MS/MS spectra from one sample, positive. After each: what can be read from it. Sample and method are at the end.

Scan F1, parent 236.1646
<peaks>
236.164 = 0.26 [C14H22NO2+ precursor]
159.065 = 0.04
130.123 = 1.00 [C7H16NO+]
112.112 = 0.02
107.049 = 0.32 [C7H7O+]
102.063 = 0.02
101.060 = 0.02
83.086 = 0.02
81.070 = 0.02
</peaks>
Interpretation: Ion C14H22NO2+, likely [M+H]+ of C14H21NO2; structure open. RT 155 s.

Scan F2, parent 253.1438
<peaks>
253.143 = 1.00 [C12H22NaO4+ precursor]
230.070 = 0.12
217.122 = 0.07
208.079 = 0.32
195.099 = 0.38 [C9H16NaO3+ (loss of C3H6O)]
193.085 = 0.07 [C9H14NaO3+ (loss of C3H8O)]
139.076 = 0.07 [C8H11O2+]
105.070 = 0.07 [C8H9+]
97.065 = 0.07 [C6H9O+]
84.960 = 0.09
</peaks>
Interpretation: Ion C12H22NaO4+, likely [M+Na]+ of C12H22O4; structure open. RT 140 s.

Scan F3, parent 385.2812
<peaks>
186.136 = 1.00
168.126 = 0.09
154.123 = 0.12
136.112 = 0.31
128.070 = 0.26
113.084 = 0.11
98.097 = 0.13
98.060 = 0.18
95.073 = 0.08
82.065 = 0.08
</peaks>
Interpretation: Low-mass fragments fit 136.112 C9H14N+, 98.097 C6H12N+, 82.065 C5H8N+. Formula candidates: C19H37N4O4+ (score 0.14, explains 100%). RT 139 s.

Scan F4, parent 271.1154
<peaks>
271.117 = 1.00 [C11H20NaO6+ precursor]
253.125 = 0.22
208.097 = 0.17
197.079 = 0.65 [C8H14NaO4+ (loss of C3H6O2)]
137.058 = 0.16
125.021 = 0.18 [C4H6NaO3+]
123.042 = 0.33 [C5H8NaO2+]
97.065 = 0.13 [C6H9O+]
93.070 = 0.15 [C7H9+]
81.070 = 0.14 [C6H9+]
</peaks>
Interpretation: Tentative composition C11H20NaO6+. This spectrum alone may not be enough to confirm it. RT 127 s.

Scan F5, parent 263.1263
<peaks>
263.126 = 1.00 [C15H19O4+ precursor]
245.117 = 0.06 [C15H17O3+ (loss of H2O)]
239.971 = 0.04
219.101 = 0.04 [C13H15O3+ (loss of C2H4O)]
128.079 = 0.04
125.060 = 0.06 [C7H9O2+]
113.060 = 0.12 [C6H9O2+]
107.049 = 0.03 [C7H7O+]
105.034 = 0.08 [C7H5O+]
91.054 = 0.04 [C7H7+]
</peaks>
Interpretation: Tentative composition C15H19O4+. RT 156 s.

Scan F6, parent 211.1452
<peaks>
211.144 = 1.00 [C11H19N2O2+ precursor]
183.149 = 0.07 [C10H19N2O+ (loss of CO)]
151.075 = 0.03 [C9H11O2+ (loss of C2H8N2)]
147.081 = 0.05 [C10H11O+ (loss of CH8N2O)]
138.128 = 0.05 [C9H16N+ (loss of C2H3NO2)]
123.080 = 0.03 [C8H11O+ (loss of C3H8N2O)]
114.091 = 0.04 [C6H12NO+ (loss of C5H7NO)]
105.070 = 0.05 [C8H9+]
98.060 = 0.13 [C5H8NO+]
86.097 = 0.42 [C5H12N+]
</peaks>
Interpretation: Ion C11H19N2O2+, likely [M+H]+ of C11H18N2O2; structure open. Likely class: Carboxylic acids and derivatives. RT 133 s.

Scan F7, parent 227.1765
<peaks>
227.177 = 0.08 [C12H23N2O2+ precursor]
191.107 = 0.05
182.118 = 0.60 [C10H16NO2+ (loss of C2H7N)]
149.096 = 0.06 [C10H13O+ (loss of C2H10N2O)]
128.071 = 1.00 [C6H10NO2+ (loss of C6H13N)]
123.080 = 0.08 [C8H11O+]
121.101 = 0.06 [C9H13+]
100.076 = 0.05 [C5H10NO+]
100.039 = 0.16 [C4H6NO2+]
90.977 = 0.13
</peaks>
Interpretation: Ion C12H23N2O2+, likely [M+H]+ of C12H22N2O2; structure open. RT 154 s.

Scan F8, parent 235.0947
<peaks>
235.094 = 0.53 [C11H16NaO4+ precursor]
217.084 = 1.00 [C11H14NaO3+ (loss of H2O)]
159.042 = 0.23 [C8H8NaO2+ (loss of C3H8O2)]
157.101 = 0.05
153.074 = 0.14
152.071 = 0.10
125.071 = 0.04
111.044 = 0.05 [C6H7O2+]
105.070 = 0.04 [C8H9+]
105.034 = 0.06 [C7H5O+]
</peaks>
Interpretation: Tentative composition C11H16NaO4+. This ion alone may not settle the call. RT 137 s.

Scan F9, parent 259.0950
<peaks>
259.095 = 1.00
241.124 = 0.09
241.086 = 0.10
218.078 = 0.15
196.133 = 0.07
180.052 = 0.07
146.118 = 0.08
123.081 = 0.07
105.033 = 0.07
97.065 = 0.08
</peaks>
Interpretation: Neutral losses: H2O to 241.086. RT 147 s.

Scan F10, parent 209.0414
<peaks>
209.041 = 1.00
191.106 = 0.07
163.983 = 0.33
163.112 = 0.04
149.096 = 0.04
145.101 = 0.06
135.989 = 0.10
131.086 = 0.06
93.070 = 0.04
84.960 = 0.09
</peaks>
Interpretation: Neutral losses: C2H7N to 163.983. RT 149 s.

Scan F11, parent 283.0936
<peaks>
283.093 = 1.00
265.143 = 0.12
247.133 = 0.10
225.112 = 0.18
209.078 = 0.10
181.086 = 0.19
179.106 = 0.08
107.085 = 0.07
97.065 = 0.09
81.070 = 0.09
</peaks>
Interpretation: Low-mass fragments fit 81.070 C6H9+. RT 156 s.

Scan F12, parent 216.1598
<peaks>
199.097 = 0.77
181.086 = 0.53
169.973 = 0.56
163.112 = 0.36 [C11H15O+ (loss of 2 H2O + NH3)]
153.091 = 0.35 [C9H13O2+ (loss of C2H9NO)]
152.115 = 0.44
152.017 = 0.56
135.081 = 0.43 [C9H11O+ (loss of C2H11NO2)]
134.006 = 0.37
81.034 = 1.00 [C5H5O+]
</peaks>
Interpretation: Tentative composition C11H22NO3+. RT 128 s.

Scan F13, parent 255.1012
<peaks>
237.091 = 0.57 [C16H13O2+ (loss of H2O)]
209.096 = 0.51 [C15H13O+ (loss of CH2O2)]
197.096 = 0.35 [C14H13O+ (loss of C2H2O2)]
181.101 = 0.38 [C14H13+ (loss of C2H2O3)]
181.065 = 0.29 [C13H9O+ (loss of C3H6O2)]
178.056 = 1.00
166.078 = 0.39
165.070 = 0.31 [C13H9+ (loss of C3H6O3)]
149.030 = 0.49
76.022 = 0.33
</peaks>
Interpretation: Ion formula C16H15O3+; adduct and structure open. RT 145 s.

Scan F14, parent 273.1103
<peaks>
273.110 = 1.00 [C14H18NaO4+ precursor]
255.101 = 0.08 [C14H16NaO3+ (loss of H2O)]
237.091 = 0.43
226.180 = 0.09
212.164 = 0.07
170.154 = 0.13
149.060 = 0.07 [C9H9O2+]
135.117 = 0.14 [C10H15+]
101.060 = 0.10 [C5H9O2+]
95.086 = 0.09 [C7H11+]
</peaks>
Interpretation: Ion C14H18NaO4+, likely [M+Na]+ of C14H18O4; structure open. This scan alone may not settle the call. RT 157 s.

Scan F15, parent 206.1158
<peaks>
206.116 = 0.26 [C10H17NNaO2+ precursor]
188.071 = 0.03
147.080 = 0.02
130.086 = 0.27 [C6H12NO2+ (loss of C4H5Na)]
112.076 = 0.32 [C6H10NO+ (loss of C4H7NaO)]
107.049 = 1.00 [C7H7O+ (loss of C3H10NNaO)]
105.070 = 0.04 [C8H9+]
100.112 = 0.58 [C6H14N+]
83.086 = 0.03
79.055 = 0.02
</peaks>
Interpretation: Ion C10H17NNaO2+, likely [M+Na]+ of C10H17NO2; structure open. This ion alone may not settle the call. RT 137 s.

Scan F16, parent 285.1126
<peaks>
165.055 = 0.19 [C9H9O3+]
151.076 = 0.17 [C9H11O2+]
149.060 = 0.64 [C9H9O2+]
135.080 = 0.48 [C9H11O+]
135.044 = 1.00 [C8H7O2+]
121.065 = 0.52 [C8H9O+]
105.070 = 0.20 [C8H9+]
93.070 = 0.20 [C7H9+]
91.054 = 0.27 [C7H7+]
79.054 = 0.24 [C6H7+]
</peaks>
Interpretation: Ion C17H17O4+, likely [M+H]+ of C17H16O4; structure open. RT 144 s.
Ranked candidates for C17H16O4 [M+H]+: 3,9-Dimethoxypterocarpan, COc1ccc2c(c1)OC1c3ccc(OC)cc3OCC21 (16%); 1,3-bis(4-methoxyphenyl)propane-1,2-dione, COc1ccc(CC(=O)C(=O)c2ccc(OC)cc2)cc1 (4%); not listed (80%)

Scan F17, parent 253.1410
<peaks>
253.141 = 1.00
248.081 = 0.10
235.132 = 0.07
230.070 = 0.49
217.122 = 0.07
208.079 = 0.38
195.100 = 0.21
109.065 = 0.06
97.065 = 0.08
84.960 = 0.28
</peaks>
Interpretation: Ion C12H22NaO4+, likely [M+Na]+ of C12H22O4; structure open. RT 137 s.

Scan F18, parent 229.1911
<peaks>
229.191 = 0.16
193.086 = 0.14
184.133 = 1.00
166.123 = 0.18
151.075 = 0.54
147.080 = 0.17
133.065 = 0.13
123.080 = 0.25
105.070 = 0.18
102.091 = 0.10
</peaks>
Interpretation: Neutral losses: C2H7N to 184.133. RT 136 s.

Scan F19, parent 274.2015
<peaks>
257.138 = 0.17
239.128 = 1.00
221.118 = 0.67
211.133 = 0.21 [C12H19O3+ (loss of C2H9NO)]
203.106 = 0.28
193.122 = 0.43 [C12H17O2+ (loss of C2H11NO2)]
175.112 = 0.32 [C12H15O+ (loss of C2H13NO3)]
147.117 = 0.16 [C11H15+]
107.086 = 0.18 [C8H11+]
107.049 = 0.18 [C7H7O+]
</peaks>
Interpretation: Tentative composition C14H28NO4+. RT 141 s.

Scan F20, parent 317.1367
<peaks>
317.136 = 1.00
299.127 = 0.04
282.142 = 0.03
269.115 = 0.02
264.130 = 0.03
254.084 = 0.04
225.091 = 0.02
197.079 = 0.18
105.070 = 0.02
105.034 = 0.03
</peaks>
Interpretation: Neutral losses: H2O to 299.127. Formula candidates: C13H21N2O7+ (score 0.08, explains 84%). RT 154 s.

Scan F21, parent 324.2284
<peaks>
324.228 = 0.50 [C17H30N3O3+ precursor]
277.228 = 0.57
271.097 = 0.05
260.201 = 0.03
253.086 = 0.08
241.086 = 0.08
220.170 = 1.00 [C14H22NO+]
187.144 = 0.04
145.102 = 0.03
138.091 = 0.13 [C8H12NO+]
</peaks>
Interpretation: Tentative composition C17H30N3O3+. RT 128 s.

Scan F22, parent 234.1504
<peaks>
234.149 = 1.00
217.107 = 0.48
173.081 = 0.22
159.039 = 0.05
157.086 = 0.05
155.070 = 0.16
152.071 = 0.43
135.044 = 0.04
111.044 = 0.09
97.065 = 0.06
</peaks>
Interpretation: Ion formula C14H20NO2+; adduct and structure open. RT 139 s.

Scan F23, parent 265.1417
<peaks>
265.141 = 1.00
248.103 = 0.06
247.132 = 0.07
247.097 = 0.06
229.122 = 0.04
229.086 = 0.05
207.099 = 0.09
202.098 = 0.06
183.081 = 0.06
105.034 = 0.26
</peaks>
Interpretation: Neutral losses: H2O to 247.132, 2 H2O to 229.122. RT 153 s.

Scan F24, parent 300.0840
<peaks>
265.144 = 0.02
255.026 = 1.00 [C10H11N2O2S2+ (loss of C2H7N)]
220.170 = 0.02
179.064 = 0.04
178.056 = 0.35
165.978 = 0.01
149.029 = 0.10
104.016 = 0.02
86.096 = 0.01
76.022 = 0.14 [C2H6NS+]
</peaks>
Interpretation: Ion C12H18N3O2S2+, likely [M+H]+ of C12H17N3O2S2; structure open. RT 151 s.

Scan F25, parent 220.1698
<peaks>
220.170 = 1.00 [C14H22NO+ precursor]
202.123 = 0.02
185.117 = 0.06
175.075 = 0.04
139.112 = 0.04 [C9H15O+ (loss of C5H7N)]
114.128 = 0.66 [C7H16N+]
107.049 = 0.84 [C7H7O+]
105.034 = 0.03
98.060 = 0.05 [C5H8NO+]
79.054 = 0.02
</peaks>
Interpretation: [M+H]+ of C14H21NO; best candidate, uncertain: 2-[[cyclohexyl(methyl)amino]methyl]phenol, CN(Cc1ccccc1O)C1CCCCC1. Likely class: Benzene and substituted derivatives. RT 152 s.
Ranked candidates for C14H21NO [M+H]+: 2-[[cyclohexyl(methyl)amino]methyl]phenol, CN(Cc1ccccc1O)C1CCCCC1 (58%); not listed (42%)

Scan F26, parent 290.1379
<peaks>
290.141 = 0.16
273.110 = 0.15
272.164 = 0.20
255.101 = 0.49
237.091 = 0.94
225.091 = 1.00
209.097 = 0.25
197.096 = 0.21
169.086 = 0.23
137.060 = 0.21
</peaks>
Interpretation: Reads as calcium adduct ion (CaC10H27O5Na+). RT 146 s.

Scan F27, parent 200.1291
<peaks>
183.102 = 0.21 [C10H15O3+ (loss of NH3)]
182.118 = 0.36 [C10H16NO2+ (loss of H2O)]
165.091 = 1.00 [C10H13O2+ (loss of H2O + NH3)]
158.961 = 0.35
146.961 = 0.61
137.060 = 0.83 [C8H9O2+ (loss of C2H9NO)]
135.945 = 0.33
128.951 = 0.83
123.081 = 0.48 [C8H11O+ (loss of C2H7NO2)]
109.065 = 0.37 [C7H9O+ (loss of C3H9NO2)]
</peaks>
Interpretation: Tentative composition C10H18NO3+. RT 133 s.

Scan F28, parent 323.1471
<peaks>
323.148 = 1.00 [C15H24NaO6+ precursor]
305.137 = 0.06 [C15H22NaO5+ (loss of H2O)]
265.104 = 0.10 [C12H18NaO5+ (loss of C3H6O)]
261.161 = 0.01
235.131 = 0.04
209.080 = 0.02
177.089 = 0.02 [C9H14NaO2+]
123.043 = 0.02 [C5H8NaO2+]
118.087 = 0.02
97.065 = 0.02 [C6H9O+]
</peaks>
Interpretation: Ion C15H24NaO6+, likely [M+Na]+ of C15H24O6; structure open. This scan alone may not settle the call. RT 143 s.

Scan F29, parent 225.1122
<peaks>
210.068 = 0.36
207.081 = 0.35
197.096 = 0.34
184.133 = 1.00
182.073 = 0.36
179.086 = 0.62
161.096 = 0.36 [C11H13O+ (loss of CH2O2 + H2O)]
137.060 = 0.31 [C8H9O2+ (loss of C4H8O2)]
119.049 = 0.36 [C8H7O+]
91.054 = 0.30 [C7H7+]
</peaks>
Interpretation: Ion C12H17O4+, likely [M+H]+ of C12H16O4; structure open. RT 138 s.

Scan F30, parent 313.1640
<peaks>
313.162 = 1.00 [C16H25O6+ precursor]
295.094 = 0.27
277.144 = 0.26 [C16H21O4+ (loss of 2 H2O)]
259.132 = 0.26 [C16H19O3+ (loss of 3 H2O)]
241.122 = 0.23 [C16H17O2+ (loss of H8O4)]
239.126 = 0.18 [C13H19O4+ (loss of C3H6O2)]
183.063 = 0.25
181.084 = 0.44
165.091 = 0.18 [C10H13O2+]
123.041 = 0.19
</peaks>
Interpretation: Ion C16H25O6+, likely [M+H]+ of C16H24O6; structure open. RT 152 s.

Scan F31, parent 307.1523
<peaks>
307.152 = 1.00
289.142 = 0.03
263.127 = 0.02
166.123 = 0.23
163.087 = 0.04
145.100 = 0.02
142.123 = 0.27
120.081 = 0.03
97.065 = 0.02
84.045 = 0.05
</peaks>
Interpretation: Neutral losses: H2O to 289.142. Low-mass fragments fit 120.081 C8H10N+, 84.045 C4H6NO+. Commonly read as 84.045 (glutamate or glutamine fragment), though other structures fit. RT 138 s.

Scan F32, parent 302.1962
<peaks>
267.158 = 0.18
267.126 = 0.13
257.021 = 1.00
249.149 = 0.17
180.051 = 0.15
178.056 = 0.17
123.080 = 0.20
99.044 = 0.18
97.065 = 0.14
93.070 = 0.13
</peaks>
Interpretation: Tentative composition C15H28NO5+. Much of the strong signal is not assigned to this ion. RT 153 s.

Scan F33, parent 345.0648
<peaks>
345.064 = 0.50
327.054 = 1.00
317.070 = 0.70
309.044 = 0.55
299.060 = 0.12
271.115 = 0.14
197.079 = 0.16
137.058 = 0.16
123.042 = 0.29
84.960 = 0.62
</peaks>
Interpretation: Neutral losses: H2O to 327.054, CO to 317.070, 2 H2O to 309.044, CH2O2 to 299.060. RT 155 s.

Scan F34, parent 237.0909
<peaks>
237.090 = 1.00 [C16H13O2+ precursor]
219.157 = 0.31
209.096 = 0.24 [C15H13O+ (loss of CO)]
194.073 = 0.23
191.086 = 0.23 [C15H11+ (loss of CH2O2)]
181.102 = 0.14 [C14H13+ (loss of C2O2)]
170.072 = 0.17
166.078 = 0.24
165.070 = 0.20 [C13H9+ (loss of C3H4O2)]
97.065 = 0.12
</peaks>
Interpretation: Ion formula C16H13O2+; adduct and structure open. RT 132 s.

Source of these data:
Source: Marinobacter
Acquired on: Q Exactive
Preparation in this study: C18 reversed-phase UHPLC on a Thermo Q Exactive, positive polarity data-dependent MS/MS.
Dataset: Bacterial inhibitory zone exp 20190118
